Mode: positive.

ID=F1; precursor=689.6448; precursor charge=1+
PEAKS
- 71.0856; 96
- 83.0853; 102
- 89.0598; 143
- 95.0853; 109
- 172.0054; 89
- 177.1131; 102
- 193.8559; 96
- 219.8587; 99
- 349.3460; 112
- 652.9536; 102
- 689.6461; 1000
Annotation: Ion formula probably C45H85O4+.
Peaks:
71.0856 = C5H11+
83.0853 = C6H11+
95.0853 = C7H11+
349.3460 = C24H45O+
689.6461 = C45H85O4+ (precursor)

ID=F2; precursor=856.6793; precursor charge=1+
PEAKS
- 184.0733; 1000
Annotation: Ion formula probably C49H95NO8P+. Likely class: Glycerophospholipids.
Peaks:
184.0733 = C5H15NO4P+

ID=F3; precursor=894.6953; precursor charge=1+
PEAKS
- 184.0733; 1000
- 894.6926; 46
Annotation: C52H97NO8P+; most likely C52H96NO8P as [M+H]+. No structure assigned. Likely class: Glycerophospholipids.
Peaks:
184.0733 = C5H15NO4P+
894.6926 = C52H97NO8P+ (precursor)

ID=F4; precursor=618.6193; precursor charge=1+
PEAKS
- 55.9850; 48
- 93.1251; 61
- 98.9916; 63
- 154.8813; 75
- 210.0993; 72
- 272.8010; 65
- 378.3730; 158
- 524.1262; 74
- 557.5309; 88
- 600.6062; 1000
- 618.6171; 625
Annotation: Ranked ion formulas (unconfirmed): C41H80NO2+, score 0.93. Under C41H80NO2+: assigned ions: 600.6062 C41H78NO+, 378.3730 C25H48NO+.

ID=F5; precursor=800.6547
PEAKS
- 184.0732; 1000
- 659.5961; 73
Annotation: Likely the lipid PC O-38:2 (C46H90NO7P, [M+H]+).
Peaks:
184.0732 = C5H15NO4P+
659.5961 = C43H79O4+

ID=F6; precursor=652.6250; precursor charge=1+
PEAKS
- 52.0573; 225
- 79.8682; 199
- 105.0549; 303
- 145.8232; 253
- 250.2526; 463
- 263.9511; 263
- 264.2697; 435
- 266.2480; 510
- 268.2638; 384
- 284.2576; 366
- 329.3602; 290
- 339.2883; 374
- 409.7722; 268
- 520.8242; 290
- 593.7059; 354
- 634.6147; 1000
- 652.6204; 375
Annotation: Ion formula probably C41H82NO4+.
Peaks:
105.0549 = C4H9O3+
250.2526 = C17H32N+
264.2697 = C18H34N+
266.2480 = C17H32NO+
268.2638 = C17H34NO+
284.2576 = C17H34NO2+
339.2883 = C21H39O3+
634.6147 = C41H80NO3+ (loss of H2O)
652.6204 = C41H82NO4+ (precursor)

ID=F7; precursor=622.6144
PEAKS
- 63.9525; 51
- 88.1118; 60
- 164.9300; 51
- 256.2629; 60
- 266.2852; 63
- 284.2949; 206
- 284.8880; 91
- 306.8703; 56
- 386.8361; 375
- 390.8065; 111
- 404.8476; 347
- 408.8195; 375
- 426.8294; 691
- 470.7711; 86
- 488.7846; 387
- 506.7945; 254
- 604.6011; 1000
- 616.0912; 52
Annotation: A weak lead: Cer 40:1;O2, C40H79NO3, [M+H]+. Some main peaks are unassigned, so the spectrum may be mixed.

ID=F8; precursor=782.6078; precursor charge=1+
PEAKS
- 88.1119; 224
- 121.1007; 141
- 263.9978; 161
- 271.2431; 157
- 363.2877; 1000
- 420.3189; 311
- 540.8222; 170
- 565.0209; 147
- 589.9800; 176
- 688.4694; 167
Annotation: Ion formula probably C45H85NO7P+.

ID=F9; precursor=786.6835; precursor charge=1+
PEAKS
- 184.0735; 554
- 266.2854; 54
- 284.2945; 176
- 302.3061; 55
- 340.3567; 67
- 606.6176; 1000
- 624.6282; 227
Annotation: Neutral losses: C6H10O5 to 624.6282, C6H12O6 to 606.6176.

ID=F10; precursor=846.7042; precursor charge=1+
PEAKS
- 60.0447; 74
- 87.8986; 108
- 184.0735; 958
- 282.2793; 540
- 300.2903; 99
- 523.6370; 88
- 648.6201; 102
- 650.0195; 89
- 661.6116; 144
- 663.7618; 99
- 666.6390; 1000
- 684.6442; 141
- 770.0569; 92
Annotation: Neutral losses: C6H12O6 to 666.6390. Small ions: 60.0447 C2H6NO+.

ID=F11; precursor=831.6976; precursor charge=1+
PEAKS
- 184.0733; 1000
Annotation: C47H96N2O7P+; most likely C47H95N2O7P as [M+H]+. No structure assigned.
Peaks:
184.0733 = C5H15NO4P+

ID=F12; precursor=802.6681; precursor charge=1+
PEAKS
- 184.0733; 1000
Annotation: Likely the lipid PC O-38:1 (C46H92NO7P, [M+H]+).
Peaks:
184.0733 = C5H15NO4P+

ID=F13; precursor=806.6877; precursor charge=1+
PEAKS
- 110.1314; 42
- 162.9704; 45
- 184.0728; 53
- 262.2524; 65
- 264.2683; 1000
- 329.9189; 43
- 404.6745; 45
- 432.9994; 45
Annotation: A weak lead: HexCer 43:2;O2, C49H93NO8, [M+H-H2O]+.
Peaks:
262.2524 = C18H32N+
264.2683 = C18H34N+

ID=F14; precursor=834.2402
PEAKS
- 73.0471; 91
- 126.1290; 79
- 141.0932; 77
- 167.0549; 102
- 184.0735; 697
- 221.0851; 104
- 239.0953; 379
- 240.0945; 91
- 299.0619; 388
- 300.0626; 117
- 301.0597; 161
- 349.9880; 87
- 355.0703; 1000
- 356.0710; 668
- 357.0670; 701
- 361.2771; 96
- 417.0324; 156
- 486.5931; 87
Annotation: Reads as siloxane background ion.

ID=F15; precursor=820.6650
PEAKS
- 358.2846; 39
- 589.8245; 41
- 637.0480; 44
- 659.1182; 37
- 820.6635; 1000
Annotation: The ion is C47H91NNaO8+. This ion alone may not settle the call.

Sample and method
Species: Homo sapiens
Acquired on: Thermo Q Exactive Orbitrap
Preparation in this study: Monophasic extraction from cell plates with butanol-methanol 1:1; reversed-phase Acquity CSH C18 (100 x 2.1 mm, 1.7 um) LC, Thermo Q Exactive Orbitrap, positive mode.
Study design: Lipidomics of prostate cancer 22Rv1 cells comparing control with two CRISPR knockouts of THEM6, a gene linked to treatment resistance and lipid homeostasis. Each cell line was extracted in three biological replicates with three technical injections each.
Sample: extract: butanol-methanol 1:1; genotype: THEM6 knockout 1 (CRISPR); material: prostate cancer cells; strain: 22Rv1
Project: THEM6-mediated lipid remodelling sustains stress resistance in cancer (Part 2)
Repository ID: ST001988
